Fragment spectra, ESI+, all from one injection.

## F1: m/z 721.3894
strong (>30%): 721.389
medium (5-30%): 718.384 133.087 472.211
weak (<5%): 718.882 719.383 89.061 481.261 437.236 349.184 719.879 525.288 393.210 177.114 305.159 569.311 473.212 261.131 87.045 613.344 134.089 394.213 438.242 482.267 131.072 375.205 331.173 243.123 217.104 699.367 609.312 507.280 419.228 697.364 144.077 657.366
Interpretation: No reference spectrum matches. No confident formula. Fragments with one fitting formula: 144.077 C5H10N3O2+, 89.061 C4H9O2+, 87.045 C4H7O2+. Often a marker: 89.061 (polyethylene glycol unit); isomers are possible. It comes off at 236 s.

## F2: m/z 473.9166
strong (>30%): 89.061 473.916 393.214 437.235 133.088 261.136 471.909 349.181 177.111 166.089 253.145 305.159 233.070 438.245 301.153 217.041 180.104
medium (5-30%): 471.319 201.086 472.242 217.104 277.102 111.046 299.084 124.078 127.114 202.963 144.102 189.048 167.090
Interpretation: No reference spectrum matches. No confident formula. Fragments with one fitting formula: 127.114 C8H15O+, 124.078 C7H10NO+, 111.046 C6H7O2+, 89.061 C4H9O2+. Often a marker: 89.061 (polyethylene glycol unit); isomers are possible. It comes off at 238 s.

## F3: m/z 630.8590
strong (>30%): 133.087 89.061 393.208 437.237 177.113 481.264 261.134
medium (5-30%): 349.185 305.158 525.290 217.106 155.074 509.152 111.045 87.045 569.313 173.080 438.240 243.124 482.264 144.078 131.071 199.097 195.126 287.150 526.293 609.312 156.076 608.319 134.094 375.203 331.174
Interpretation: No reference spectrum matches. No confident formula. Fragments with one fitting formula: 89.061 C4H9O2+, 87.045 C4H7O2+. Often a marker: 89.061 (polyethylene glycol unit); isomers are possible. It comes off at 231 s.

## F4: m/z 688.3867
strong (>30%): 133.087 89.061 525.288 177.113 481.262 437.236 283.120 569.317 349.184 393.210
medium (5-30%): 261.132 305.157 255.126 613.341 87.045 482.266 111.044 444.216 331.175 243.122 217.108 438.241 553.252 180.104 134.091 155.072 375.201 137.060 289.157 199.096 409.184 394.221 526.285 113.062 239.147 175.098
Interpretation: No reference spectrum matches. No confident formula. Fragments with one fitting formula: 89.061 C4H9O2+, 87.045 C4H7O2+. Often a marker: 89.061 (polyethylene glycol unit); isomers are possible. It comes off at 238 s.

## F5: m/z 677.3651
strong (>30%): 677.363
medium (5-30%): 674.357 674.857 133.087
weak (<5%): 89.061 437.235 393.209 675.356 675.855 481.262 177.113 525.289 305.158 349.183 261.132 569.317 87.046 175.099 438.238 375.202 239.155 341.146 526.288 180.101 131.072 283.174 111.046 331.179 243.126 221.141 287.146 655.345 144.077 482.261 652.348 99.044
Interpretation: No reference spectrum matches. No confident formula. Fragments with one fitting formula: 89.061 C4H9O2+, 87.046 C4H7O2+. Often a marker: 89.061 (polyethylene glycol unit); isomers are possible. It comes off at 232 s.

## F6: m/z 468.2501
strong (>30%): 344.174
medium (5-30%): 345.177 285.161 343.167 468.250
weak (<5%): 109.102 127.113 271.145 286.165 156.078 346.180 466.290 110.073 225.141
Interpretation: Tentative composition C26H34N3O5+. This spectrum alone may not be enough to confirm it. It comes off at 231 s.
Fragment ions: m/z 109.102 C8H13+; m/z 127.113 C8H15O+; m/z 271.145 C16H19N2O2+; m/z 285.161 C17H21N2O2+; m/z 343.167 C19H23N2O4+; m/z 468.250 C26H34N3O5+ precursor

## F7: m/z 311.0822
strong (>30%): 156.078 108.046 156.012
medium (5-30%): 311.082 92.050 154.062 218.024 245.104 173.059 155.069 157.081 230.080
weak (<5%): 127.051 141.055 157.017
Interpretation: [M+H]+ of C12H14N4O4S, probably Sulfadimethoxine, COc1cc(NS(=O)(=O)c2ccc(N)cc2)nc(OC)n1. Class: Benzene and substituted derivatives. It comes off at 227 s.
Chance of each structure for C12H14N4O4S [M+H]+: Sulfadimethoxine, COc1cc(NS(=O)(=O)c2ccc(N)cc2)nc(OC)n1 (0.79); sulphamoprine, COc1cc(OC)nc(NS(=O)(=O)c2ccc(N)cc2)n1 (0.09); Sulfadoxine, COc1ncnc(NS(=O)(=O)c2ccc(N)cc2)c1OC (0.05); something else (0.07)
Fragment ions: m/z 92.050 C6H6N+ (piece *c1ccc(N)cc1); m/z 108.046 C6H6NO+; m/z 127.051 C5H7N2O2+; m/z 154.062 C6H8N3O2+ (piece *Nc1cc(OC)nc(OC)n1); m/z 156.012 C6H6NO2S+ (piece *S(=O)(=O)c1ccc(N)cc1); m/z 156.078 C6H10N3O2+ (piece *Nc1cc(OC)nc(OC)n1); m/z 218.024 C6H8N3O4S+ (piece *S(=O)(=O)Nc1cc(OC)nc(OC)n1); m/z 245.104 C12H13N4O2+; m/z 311.082 C12H15N4O4S+ precursor

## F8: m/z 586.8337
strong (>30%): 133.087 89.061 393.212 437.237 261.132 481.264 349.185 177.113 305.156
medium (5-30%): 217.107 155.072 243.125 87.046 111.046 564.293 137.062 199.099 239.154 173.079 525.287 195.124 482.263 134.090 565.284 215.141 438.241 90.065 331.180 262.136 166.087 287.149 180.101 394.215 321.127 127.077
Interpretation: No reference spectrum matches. No confident formula. Fragments with one fitting formula: 111.046 C6H7O2+, 89.061 C4H9O2+, 87.046 C4H7O2+. Often a marker: 89.061 (polyethylene glycol unit); isomers are possible. It comes off at 226 s.

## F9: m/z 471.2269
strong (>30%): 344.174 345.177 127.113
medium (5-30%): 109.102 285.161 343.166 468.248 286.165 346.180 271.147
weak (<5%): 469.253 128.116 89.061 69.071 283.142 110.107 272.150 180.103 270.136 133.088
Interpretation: Tentative composition C20H39O10S+. Another ion of the same compound would help confirm this. It comes off at 227 s.

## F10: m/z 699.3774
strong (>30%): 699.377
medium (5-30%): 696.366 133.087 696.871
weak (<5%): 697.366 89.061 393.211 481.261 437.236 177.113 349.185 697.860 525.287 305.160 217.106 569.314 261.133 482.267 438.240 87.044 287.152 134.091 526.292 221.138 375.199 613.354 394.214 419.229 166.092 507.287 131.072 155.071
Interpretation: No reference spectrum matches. No confident formula. Fragments with one fitting formula: 89.061 C4H9O2+, 87.044 C4H7O2+. Often a marker: 89.061 (polyethylene glycol unit); isomers are possible. It comes off at 234 s.

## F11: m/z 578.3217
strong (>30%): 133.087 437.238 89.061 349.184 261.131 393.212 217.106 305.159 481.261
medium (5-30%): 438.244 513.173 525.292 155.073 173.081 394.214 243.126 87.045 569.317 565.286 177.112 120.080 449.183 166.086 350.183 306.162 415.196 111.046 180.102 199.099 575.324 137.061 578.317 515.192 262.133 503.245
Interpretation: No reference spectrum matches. No confident formula. Fragments with one fitting formula: 89.061 C4H9O2+, 87.045 C4H7O2+. Often a marker: 89.061 (polyethylene glycol unit); isomers are possible. It comes off at 226 s.

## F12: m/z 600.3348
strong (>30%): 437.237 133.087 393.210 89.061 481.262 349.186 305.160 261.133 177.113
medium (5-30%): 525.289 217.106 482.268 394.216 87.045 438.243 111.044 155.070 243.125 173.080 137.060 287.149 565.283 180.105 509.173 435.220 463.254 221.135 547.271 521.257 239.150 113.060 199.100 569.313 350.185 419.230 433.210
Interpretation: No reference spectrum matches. No confident formula. Fragments with one fitting formula: 89.061 C4H9O2+, 87.045 C4H7O2+. Often a marker: 89.061 (polyethylene glycol unit); isomers are possible. It comes off at 228 s.

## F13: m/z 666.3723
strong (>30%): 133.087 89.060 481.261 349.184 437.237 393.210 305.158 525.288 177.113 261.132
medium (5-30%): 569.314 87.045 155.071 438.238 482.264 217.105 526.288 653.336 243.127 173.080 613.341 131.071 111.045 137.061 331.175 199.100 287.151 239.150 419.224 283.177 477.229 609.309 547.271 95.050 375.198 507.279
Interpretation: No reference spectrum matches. No confident formula. Fragments with one fitting formula: 89.060 C4H9O2+, 87.045 C4H7O2+. Often a marker: 89.060 (polyethylene glycol unit); isomers are possible. It comes off at 235 s.

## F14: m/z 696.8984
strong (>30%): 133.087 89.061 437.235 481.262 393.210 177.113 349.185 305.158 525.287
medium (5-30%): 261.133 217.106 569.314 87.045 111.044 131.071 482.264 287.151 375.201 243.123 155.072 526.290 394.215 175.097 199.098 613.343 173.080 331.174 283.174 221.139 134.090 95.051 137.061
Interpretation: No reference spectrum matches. No confident formula. Fragments with one fitting formula: 89.061 C4H9O2+, 87.045 C4H7O2+. Often a marker: 89.061 (polyethylene glycol unit); isomers are possible. It comes off at 236 s.

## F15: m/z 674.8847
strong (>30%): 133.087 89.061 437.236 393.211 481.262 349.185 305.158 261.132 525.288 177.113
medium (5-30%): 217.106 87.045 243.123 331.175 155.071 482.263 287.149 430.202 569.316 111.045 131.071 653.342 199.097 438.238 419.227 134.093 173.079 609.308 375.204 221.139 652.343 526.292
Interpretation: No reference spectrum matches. No confident formula. Fragments with one fitting formula: 89.061 C4H9O2+, 87.045 C4H7O2+. Often a marker: 89.061 (polyethylene glycol unit); isomers are possible. It comes off at 235 s.

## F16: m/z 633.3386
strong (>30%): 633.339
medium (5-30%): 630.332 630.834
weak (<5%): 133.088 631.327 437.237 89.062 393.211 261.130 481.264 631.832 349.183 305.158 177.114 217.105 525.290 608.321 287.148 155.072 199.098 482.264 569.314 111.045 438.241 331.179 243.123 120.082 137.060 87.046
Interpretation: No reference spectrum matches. No confident formula. Fragments with one fitting formula: 120.082 C8H10N+, 87.046 C4H7O2+. It comes off at 228 s.

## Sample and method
Source: Homo sapiens
Mass spectrometer: maXis
Preparation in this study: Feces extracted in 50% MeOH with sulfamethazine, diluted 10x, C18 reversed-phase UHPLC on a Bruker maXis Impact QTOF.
Material: feces
Clinical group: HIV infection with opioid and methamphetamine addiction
Treatment: no buffer
Method: C18 RP-UHPLC, Bruker maXis Impact
Extract: 50% methanol
Project: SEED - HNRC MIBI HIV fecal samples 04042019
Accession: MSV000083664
